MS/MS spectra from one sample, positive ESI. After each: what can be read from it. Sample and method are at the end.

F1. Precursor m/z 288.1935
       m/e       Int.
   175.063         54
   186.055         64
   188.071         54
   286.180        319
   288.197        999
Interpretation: Best ion formula, uncertain: C18H26NO2+. Eluted at 230 s.

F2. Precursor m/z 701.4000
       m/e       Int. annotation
   315.105        236
   316.107         27
   333.113         43
   375.253         27
   385.207         31 C16H33O10+
   409.289        238 C22H42NaO5+
   410.293         79
   503.246         46
   532.283         23
   555.344        132 C28H52NaO9+ (loss of C6H10O4)
   556.352         34
   561.486        143
   562.491         39
   563.496        187
   564.500         36
   698.458         26
   701.407        999 C34H62NaO13+ precursor
Interpretation: Tentatively CCCCCCCCCC(CC(=O)O)OC(=O)CC(CCCCCCC)OC1OC(C)C(O)C(O)C1OC1OC(C)C(O)C(O)C1O or a related isomer (C34H62O13, [M+Na]+). Likely class: Fatty Acyls. This scan alone may not settle the call. Confidence 0.52. Eluted at 195 s.
Possible structures for C34H62O13 [M+Na]+ (probability): CCCCCCCCCC(CC(=O)O)OC(=O)CC(CCCCCCC)OC1OC(C)C(O)C(O)C1OC1OC(C)C(O)C(O)C1O, p=34%; other, p=66%

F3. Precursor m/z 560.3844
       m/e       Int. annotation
   236.130         43 C13H18NO3+
   237.128         18 C17H17O+
   252.119         13 C11H19NNaO4+
   254.140         17 C13H20NO4+
   276.121         26
   305.173         15
   386.234         14 C21H33NNaO4+ (loss of C10H22O2)
   388.252         77
   448.267        100 C23H39NNaO6+ (loss of C8H16)
   449.268         19
   498.358         29
   500.369        168 C29H51NNaO4+ (loss of C2H4O2)
   501.371         59
   557.435         15
   558.380         55
   560.391        999 C31H55NNaO6+ precursor
Interpretation: C31H55NNaO6+; most likely C31H55NO6 as [M+Na]+. No structure assigned. Confidence 0.81. Eluted at 340 s.

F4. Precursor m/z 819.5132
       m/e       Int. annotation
   213.093         29 C14H13O2+
   231.103         26 C14H15O3+
   259.096        114
   260.097         19
   277.109         58 C15H17O5+
   283.118         24
   287.092         57
   293.174         51
   305.104        110 C16H17O6+
   306.100         24
   316.157         23
   323.111        183
   362.162         36
   379.172         23
   380.175         21
   445.253         21
   532.283         33
   587.355         35 C32H52NaO8+
   588.354         27
   644.414         77
   645.415         19
   647.377         57 C34H56NaO10+ (loss of C10H20O2)
   648.378         23
   699.475         39
   700.481         33
   704.431         20
   705.429         24
   756.536         70
   757.541         38
   759.500        136 C42H72NaO10+ (loss of C2H4O2)
   760.504         55
   761.513         48
   815.564         34
   816.558        410
   817.562        330
   819.523        999 C44H76NaO12+ precursor
Interpretation: C44H76NaO12+; most likely C44H76O12 as [M+Na]+. No structure assigned. Confidence 0.76. Eluted at 389 s.

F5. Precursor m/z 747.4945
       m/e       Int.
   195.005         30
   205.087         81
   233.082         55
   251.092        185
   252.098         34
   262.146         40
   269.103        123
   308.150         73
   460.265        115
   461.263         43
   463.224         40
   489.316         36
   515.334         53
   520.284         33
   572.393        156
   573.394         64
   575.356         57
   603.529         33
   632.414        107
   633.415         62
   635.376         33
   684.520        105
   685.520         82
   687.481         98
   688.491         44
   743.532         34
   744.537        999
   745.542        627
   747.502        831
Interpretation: Best ion formula, uncertain: C41H72NaO10+. Much of the strong signal is not assigned to this ion. Eluted at 406 s.

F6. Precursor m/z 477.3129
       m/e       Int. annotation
   153.054         15  C8H9O3+
   171.066         23 C8H11O4+
   253.072         12
   305.171         19 C16H26NaO4+ (loss of C10H20O2)
   365.191        182 C18H30NaO6+ (loss of C8H16)
   366.196         36
   367.198          8
   417.296         57 C24H42NaO4+ (loss of C2H4O2)
   418.295         18
   477.316        999 C26H46NaO6+ precursor
Interpretation: Best ion formula, uncertain: C26H46NaO6+. Confidence 0.62. Eluted at 336 s.

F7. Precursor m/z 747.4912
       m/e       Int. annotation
   195.003         27
   205.089         96
   233.082         65 C13H13O4+
   251.092        504 C13H15O5+
   252.098         53
   269.105         56 C13H17O6+
   319.183         23
   381.234         33
   403.206         31
   463.229         42 C23H36NaO8+
   572.393         34
   575.357        108 C31H52NaO8+ (loss of C10H20O2)
   576.362         24
   603.531         37
   604.532         26
   632.414         26
   636.399         31
   684.523         25
   687.482        139
   688.479         73
   744.535        253
   745.541        109
   747.502        999 C41H72NaO10+ precursor
Interpretation: Best ion formula, uncertain: C41H72NaO10+. Confidence 0.63. Eluted at 410 s.

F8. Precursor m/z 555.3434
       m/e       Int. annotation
   357.186        297 C16H30NaO7+ (loss of C12H22O2)
   409.292        190 C22H42NaO5+ (loss of C6H10O4)
   410.299         47
   555.352        999 C28H52NaO9+ precursor
Interpretation: Tentatively CCCCCCCCCC(CC(=O)O)OC(=O)CC(CCCCCCC)OC1OC(C)C(O)C(O)C1O or a related isomer (C28H52O9, [M+Na]+). Likely class: Fatty Acyls. This scan alone may not settle the call. Confidence 0.51. Eluted at 229 s.
Possible structures for C28H52O9 [M+Na]+ (probability): CCCCCCCCCC(CC(=O)O)OC(=O)CC(CCCCCCC)OC1OC(C)C(O)C(O)C1O, p=32%; CCCCCCCCCC(CC(=O)OC(CCCCCCC)CC(=O)O)OC1OC(C)C(O)C(O)C1O, p=12%; other, p=56%

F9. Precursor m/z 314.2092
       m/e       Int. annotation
   170.096        659 C12H12N+ (loss of C8H16O2)
   188.075         59
   198.092         55 C13H12NO+ (loss of C7H16O)
   268.205         97 C19H26N+ (loss of CH2O2)
   296.204        253 C20H26NO+ (loss of H2O)
   297.200         67
   312.203        121
   314.213        999 C20H28NO2+ precursor
Interpretation: C20H28NO2+; most likely C20H27NO2 as [M+H]+. No structure assigned. Confidence 0.84. Eluted at 184 s.

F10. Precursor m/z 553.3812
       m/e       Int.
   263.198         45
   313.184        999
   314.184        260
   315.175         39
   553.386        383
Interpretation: C30H58NaO5S+; most likely C30H58O5S as [M+Na]+. No structure assigned. Confidence 0.71. Eluted at 406 s.
Possible structures for C30H58O5S [M+Na]+ (probability): Didodecyl 3,3'-sulphinylbispropionate, CCCCCCCCCCCCOC(=O)CC[S+]([O-])CCC(=O)OCCCCCCCCCCCC, p=37%; other, p=63%

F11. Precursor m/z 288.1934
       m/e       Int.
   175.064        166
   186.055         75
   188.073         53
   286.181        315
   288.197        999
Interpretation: Best ion formula, uncertain: C18H26NO2+. Eluted at 214 s.

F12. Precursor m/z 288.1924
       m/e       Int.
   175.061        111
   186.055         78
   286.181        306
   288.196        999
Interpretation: Best ion formula, uncertain: C18H26NO2+. Eluted at 225 s.

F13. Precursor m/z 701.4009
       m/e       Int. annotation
   211.133         19 C12H19O3+
   315.105        212
   316.107         32
   333.120         57 C14H21O9+
   357.192         24
   409.289        298 C22H42NaO5+
   410.293         69
   503.246         63
   504.249         22
   531.281         19
   555.347         99 C28H52NaO9+ (loss of C6H10O4)
   556.349         34
   561.481        115
   562.494         39
   563.501        129
   564.501         26
   699.394         26
   701.408        999 C34H62NaO13+ precursor
Interpretation: Tentatively CCCCCCCCCC(CC(=O)O)OC(=O)CC(CCCCCCC)OC1OC(C)C(O)C(O)C1OC1OC(C)C(O)C(O)C1O or a related isomer (C34H62O13, [M+Na]+). Confidence 0.52. Eluted at 191 s.
Possible structures for C34H62O13 [M+Na]+ (probability): CCCCCCCCCC(CC(=O)O)OC(=O)CC(CCCCCCC)OC1OC(C)C(O)C(O)C1OC1OC(C)C(O)C(O)C1O, p=38%; other, p=62%

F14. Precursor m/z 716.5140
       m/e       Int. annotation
   164.007         31
   280.261         33
   339.294         46
   549.483         55
   550.489        105
   551.493         46
   571.467         65
   572.469         74 C36H62NO4+ (loss of C3H13O4P)
   573.475         60
   575.502        999 C37H67O4+ (loss of C2H8NO4P)
   576.504        424
   577.514        547
   578.520         99
   634.332         40
   669.447         72
   670.445         54
   671.447         33
   712.491         40
   713.501         82
   714.513         69
Interpretation: Best ion formula, uncertain: C39H75NO8P+. Likely class: Glycerophospholipids. This scan alone may not settle the call. Confidence 0.90. Eluted at 387 s.

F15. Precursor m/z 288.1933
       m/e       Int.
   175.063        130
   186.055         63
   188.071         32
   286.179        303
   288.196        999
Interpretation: Best ion formula, uncertain: C18H26NO2+. Eluted at 221 s.

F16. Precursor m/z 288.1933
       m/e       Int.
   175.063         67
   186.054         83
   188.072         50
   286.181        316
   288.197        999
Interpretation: Best ion formula, uncertain: C18H26NO2+. Eluted at 352 s.

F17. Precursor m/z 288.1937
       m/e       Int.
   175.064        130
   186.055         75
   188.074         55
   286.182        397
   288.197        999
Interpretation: Best ion formula, uncertain: C18H26NO2+. Eluted at 189 s.

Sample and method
Source: Pseudomonas
MS platform: micrOTOF-Q II
Preparation in this study: Isolates cultured and extracted; LC-MS/MS on a Bruker micrOTOF-Q II.
Method: micrOTOF-Q II LC-MS/MS
Data set: 262 Pseudomonas Collection
